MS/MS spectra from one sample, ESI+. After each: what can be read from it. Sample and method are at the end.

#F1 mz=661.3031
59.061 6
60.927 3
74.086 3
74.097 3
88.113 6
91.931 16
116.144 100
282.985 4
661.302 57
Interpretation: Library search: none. No confident formula. Fragments with one fitting formula: 116.144 C7H18N+, 88.113 C5H14N+, 59.061 C2H7N2+. Observed at 4.4 min.

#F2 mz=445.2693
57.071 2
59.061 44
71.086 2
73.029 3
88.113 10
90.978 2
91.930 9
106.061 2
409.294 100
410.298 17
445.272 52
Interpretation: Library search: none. No confident formula. Precursor loses HCl to 409.294. Fragments with one fitting formula: 88.113 C5H14N+, 59.061 C2H7N2+. Observed at 4.4 min.

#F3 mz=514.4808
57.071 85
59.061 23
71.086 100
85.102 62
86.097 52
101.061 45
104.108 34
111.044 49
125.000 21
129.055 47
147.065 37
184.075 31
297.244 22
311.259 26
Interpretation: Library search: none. Formula candidates: C31H64NO4+ 0.45. Fragments with one fitting formula: 104.108 C5H14NO+, 86.097 C5H12N+, 85.102 C6H13+, 71.086 C5H11+, 59.061 C2H7N2+, 57.071 C4H9+. Often a marker: 104.108 (choline); isomers are possible. Observed at 4.4 min.

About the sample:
Organism: Homo sapiens
Instrument: Q-Exactive
Preparation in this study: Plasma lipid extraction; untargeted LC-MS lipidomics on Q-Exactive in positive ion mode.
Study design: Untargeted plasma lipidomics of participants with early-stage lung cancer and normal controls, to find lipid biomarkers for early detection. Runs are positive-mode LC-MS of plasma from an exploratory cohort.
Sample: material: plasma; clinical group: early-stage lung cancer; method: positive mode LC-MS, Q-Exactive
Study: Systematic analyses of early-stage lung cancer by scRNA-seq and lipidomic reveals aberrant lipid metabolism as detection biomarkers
